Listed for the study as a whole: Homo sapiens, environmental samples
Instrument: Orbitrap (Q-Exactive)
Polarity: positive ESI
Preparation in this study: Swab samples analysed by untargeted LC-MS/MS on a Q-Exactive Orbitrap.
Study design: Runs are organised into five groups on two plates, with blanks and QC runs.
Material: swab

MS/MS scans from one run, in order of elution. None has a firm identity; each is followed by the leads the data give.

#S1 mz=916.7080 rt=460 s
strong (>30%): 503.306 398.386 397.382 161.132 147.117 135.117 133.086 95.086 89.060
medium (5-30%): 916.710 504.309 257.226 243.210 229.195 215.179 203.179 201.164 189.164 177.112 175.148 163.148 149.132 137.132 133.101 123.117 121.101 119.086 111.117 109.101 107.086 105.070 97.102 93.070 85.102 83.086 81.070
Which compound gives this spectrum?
Low-mass fragments fit 163.148 C12H19+, 161.132 C12H17+, 149.132 C11H17+, 147.117 C11H15+, 137.132 C10H17+, 135.117 C10H15+, 133.101 C10H13+, 133.086 C6H13O3+, 123.117 C9H15+, 121.101 C9H13+, 119.086 C9H11+, 111.117 C8H15+, 109.101 C8H13+, 107.086 C8H11+, 105.070 C8H9+, 97.102 C7H13+, 95.086 C7H11+, 93.070 C7H9+, 89.060 C4H9O2+, 85.102 C6H13+, 83.086 C6H11+, 81.070 C6H9+. Possible markers: 133.086 (polyethylene glycol unit), 89.060 (polyethylene glycol unit).

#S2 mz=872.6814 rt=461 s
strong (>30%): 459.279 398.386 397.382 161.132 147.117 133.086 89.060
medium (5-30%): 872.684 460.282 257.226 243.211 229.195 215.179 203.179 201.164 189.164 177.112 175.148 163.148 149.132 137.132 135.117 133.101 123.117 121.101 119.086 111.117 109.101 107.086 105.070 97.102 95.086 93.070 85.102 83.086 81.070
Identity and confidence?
Low-mass fragments fit 163.148 C12H19+, 161.132 C12H17+, 149.132 C11H17+, 147.117 C11H15+, 137.132 C10H17+, 135.117 C10H15+, 133.101 C10H13+, 133.086 C6H13O3+, 123.117 C9H15+, 121.101 C9H13+, 119.086 C9H11+, 111.117 C8H15+, 109.101 C8H13+, 107.086 C8H11+, 105.070 C8H9+, 97.102 C7H13+, 95.086 C7H11+, 93.070 C7H9+, 89.060 C4H9O2+, 85.102 C6H13+, 83.086 C6H11+, 81.070 C6H9+. Possible markers: 133.086 (polyethylene glycol unit), 89.060 (polyethylene glycol unit).

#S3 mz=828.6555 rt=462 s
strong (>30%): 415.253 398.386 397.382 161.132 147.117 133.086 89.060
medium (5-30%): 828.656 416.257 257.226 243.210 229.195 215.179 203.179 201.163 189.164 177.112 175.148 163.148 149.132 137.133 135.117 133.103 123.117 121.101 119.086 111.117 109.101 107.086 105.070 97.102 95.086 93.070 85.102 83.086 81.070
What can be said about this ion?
Low-mass fragments fit 163.148 C12H19+, 161.132 C12H17+, 149.132 C11H17+, 147.117 C11H15+, 137.133 C10H17+, 135.117 C10H15+, 133.086 C6H13O3+, 123.117 C9H15+, 121.101 C9H13+, 119.086 C9H11+, 111.117 C8H15+, 109.101 C8H13+, 107.086 C8H11+, 105.070 C8H9+, 97.102 C7H13+, 95.086 C7H11+, 93.070 C7H9+, 89.060 C4H9O2+, 85.102 C6H13+, 83.086 C6H11+, 81.070 C6H9+. Possible markers: 133.086 (polyethylene glycol unit), 89.060 (polyethylene glycol unit).

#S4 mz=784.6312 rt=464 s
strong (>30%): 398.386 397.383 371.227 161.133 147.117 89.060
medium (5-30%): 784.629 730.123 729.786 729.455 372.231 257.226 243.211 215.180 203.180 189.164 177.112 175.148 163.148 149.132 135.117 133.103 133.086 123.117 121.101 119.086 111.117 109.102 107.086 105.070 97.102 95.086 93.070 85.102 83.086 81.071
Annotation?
Low-mass fragments fit 163.148 C12H19+, 161.133 C12H17+, 149.132 C11H17+, 147.117 C11H15+, 135.117 C10H15+, 133.086 C6H13O3+, 123.117 C9H15+, 121.101 C9H13+, 119.086 C9H11+, 111.117 C8H15+, 109.102 C8H13+, 107.086 C8H11+, 105.070 C8H9+, 97.102 C7H13+, 95.086 C7H11+, 93.070 C7H9+, 89.060 C4H9O2+, 85.102 C6H13+, 83.086 C6H11+. Possible markers: 133.086 (polyethylene glycol unit), 89.060 (polyethylene glycol unit).

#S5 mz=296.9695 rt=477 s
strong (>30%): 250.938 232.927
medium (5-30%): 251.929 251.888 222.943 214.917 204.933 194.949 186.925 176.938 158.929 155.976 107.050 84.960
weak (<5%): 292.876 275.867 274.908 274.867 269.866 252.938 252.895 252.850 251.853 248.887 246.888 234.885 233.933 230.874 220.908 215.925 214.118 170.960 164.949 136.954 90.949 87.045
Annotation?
Reads as inorganic or metal-containing ion. Estimated probability 0.80.
